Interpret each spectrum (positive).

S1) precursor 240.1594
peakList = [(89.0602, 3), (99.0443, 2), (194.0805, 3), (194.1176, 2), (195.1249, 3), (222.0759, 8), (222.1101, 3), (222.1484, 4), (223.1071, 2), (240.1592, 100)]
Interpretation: The ion is C13H22NO3+. This ion alone may not settle the call. Retention time: 70 s.

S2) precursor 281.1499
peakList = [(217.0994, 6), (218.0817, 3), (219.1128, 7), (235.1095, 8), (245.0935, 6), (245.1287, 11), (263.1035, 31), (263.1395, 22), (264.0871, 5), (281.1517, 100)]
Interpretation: The ion is C14H21N2O4+. Retention time: 73 s.
Peak formulas, by exact mass: 218.0817 = C12H12NO3+ (loss of C2H9NO) | 219.1128 = C12H15N2O2+ (loss of C2H6O2) | 235.1095 = C12H15N2O3+ (loss of C2H6O) | 245.1287 = C14H17N2O2+ (loss of 2 H2O) | 263.1395 = C14H19N2O3+ (loss of H2O) | 281.1517 = precursor

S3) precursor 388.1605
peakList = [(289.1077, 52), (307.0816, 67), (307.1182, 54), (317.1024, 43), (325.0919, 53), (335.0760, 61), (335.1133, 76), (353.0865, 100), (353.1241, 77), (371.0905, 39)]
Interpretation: Ion C17H26NO9+, likely [M+NH4]+ of C17H22O9; structure open. Retention time: 132 s.
Peak formulas, by exact mass: 289.1077 = C16H17O5+ (loss of CH9NO4) | 307.0816 = C15H15O7+ (loss of C2H11NO2) | 307.1182 = C16H19O6+ (loss of CH7NO3) | 317.1024 = C17H17O6+ (loss of H9NO3) | 335.1133 = C17H19O7+ (loss of 2 H2O + NH3) | 353.1241 = C17H21O8+ (loss of H2O + NH3)

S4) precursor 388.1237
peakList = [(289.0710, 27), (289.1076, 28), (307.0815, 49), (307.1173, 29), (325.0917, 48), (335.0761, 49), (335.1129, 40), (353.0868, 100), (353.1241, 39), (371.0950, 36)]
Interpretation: Ion C16H22NO10+, likely [M+NH4]+ of C16H18O10; structure open. Retention time: 82 s.

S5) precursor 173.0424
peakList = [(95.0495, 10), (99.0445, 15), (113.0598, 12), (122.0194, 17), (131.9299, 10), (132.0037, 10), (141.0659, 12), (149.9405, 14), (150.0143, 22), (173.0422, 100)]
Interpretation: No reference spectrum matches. No confident formula. Retention time: 37 s.

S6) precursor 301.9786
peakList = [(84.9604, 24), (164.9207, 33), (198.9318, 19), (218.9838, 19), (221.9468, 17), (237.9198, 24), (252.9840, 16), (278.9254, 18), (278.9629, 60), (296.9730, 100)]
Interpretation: Likely inorganic or metal-containing ion. A better scan would help confirm this. Retention time: 33 s.

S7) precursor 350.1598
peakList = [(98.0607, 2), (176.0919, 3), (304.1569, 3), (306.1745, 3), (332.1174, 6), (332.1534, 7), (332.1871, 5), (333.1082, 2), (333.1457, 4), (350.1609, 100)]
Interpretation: Ion C18H24NO6+, likely [M+H]+ of C18H23NO6; structure open. Retention time: 38 s.

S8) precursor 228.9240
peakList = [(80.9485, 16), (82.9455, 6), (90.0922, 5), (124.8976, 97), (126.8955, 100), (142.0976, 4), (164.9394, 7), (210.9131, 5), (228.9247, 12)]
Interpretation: Likely inorganic or metal-containing ion. Retention time: 35 s.

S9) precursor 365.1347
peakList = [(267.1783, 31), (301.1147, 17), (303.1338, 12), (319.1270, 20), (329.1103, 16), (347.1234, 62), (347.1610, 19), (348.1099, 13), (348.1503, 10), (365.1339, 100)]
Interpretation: Tentative composition C17H21N2O7+. Retention time: 144 s.

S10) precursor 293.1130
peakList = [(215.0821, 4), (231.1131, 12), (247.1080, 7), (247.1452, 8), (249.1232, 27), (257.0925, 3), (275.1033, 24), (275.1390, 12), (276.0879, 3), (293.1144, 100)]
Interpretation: Ion C14H17N2O5+, likely [M+H]+ of C14H16N2O5; structure open. Retention time: 71 s.
Peak formulas, by exact mass: 215.0821 = C12H11N2O2+ (loss of C2H6O3) | 231.1131 = C13H15N2O2+ (loss of CH2O3) | 247.1080 = C13H15N2O3+ (loss of CH2O2) | 257.0925 = C14H13N2O3+ (loss of 2 H2O) | 275.1033 = C14H15N2O4+ (loss of H2O) | 276.0879 = C14H14NO5+ (loss of NH3) | 293.1144 = precursor

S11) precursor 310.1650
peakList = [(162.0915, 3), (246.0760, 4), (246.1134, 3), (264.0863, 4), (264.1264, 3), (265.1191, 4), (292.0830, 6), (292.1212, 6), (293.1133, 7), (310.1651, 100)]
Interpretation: Tentative composition C16H24NO5+. Retention time: 66 s.

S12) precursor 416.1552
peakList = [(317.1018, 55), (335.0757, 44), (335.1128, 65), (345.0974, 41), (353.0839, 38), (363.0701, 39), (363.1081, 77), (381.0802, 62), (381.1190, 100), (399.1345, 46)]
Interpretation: Ion C18H26NO10+, likely [M+NH4]+ of C18H22O10; structure open. Retention time: 114 s.

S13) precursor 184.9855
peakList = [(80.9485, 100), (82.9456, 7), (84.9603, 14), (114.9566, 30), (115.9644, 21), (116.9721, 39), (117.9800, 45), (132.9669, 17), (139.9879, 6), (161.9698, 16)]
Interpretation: Likely inorganic or metal-containing ion. Retention time: 35 s.

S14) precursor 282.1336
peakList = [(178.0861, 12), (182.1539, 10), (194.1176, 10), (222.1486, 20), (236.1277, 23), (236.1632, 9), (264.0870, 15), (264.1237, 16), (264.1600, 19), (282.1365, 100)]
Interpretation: Ion C14H20NO5+, likely [M+H]+ of C14H19NO5; structure open. Retention time: 40 s.

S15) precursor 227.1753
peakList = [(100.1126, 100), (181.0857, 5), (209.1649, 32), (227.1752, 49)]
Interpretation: [M+H]+ of C12H22N2O2; best candidate, uncertain: 1,8-diazacyclotetradecane-2,7-dione, O=C1CCCCC(=O)NCCCCCCN1. Retention time: 176 s.
Peak formulas, by exact mass: 100.1126 = C6H14N+ | 209.1649 = C12H21N2O+ (loss of H2O) | 227.1752 = precursor
Candidates for C12H22N2O2 [M+H]+, with the chance of each: 1,8-diazacyclotetradecane-2,7-dione, O=C1CCCCC(=O)NCCCCCCN1, p=0.61 | something else, p=0.39

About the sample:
Source given for the study: environmental samples
Mass spectrometer: Q Exactive
Preparation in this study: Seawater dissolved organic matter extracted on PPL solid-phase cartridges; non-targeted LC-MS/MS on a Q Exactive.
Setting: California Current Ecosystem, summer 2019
Extract: PPL solid-phase extraction
Material: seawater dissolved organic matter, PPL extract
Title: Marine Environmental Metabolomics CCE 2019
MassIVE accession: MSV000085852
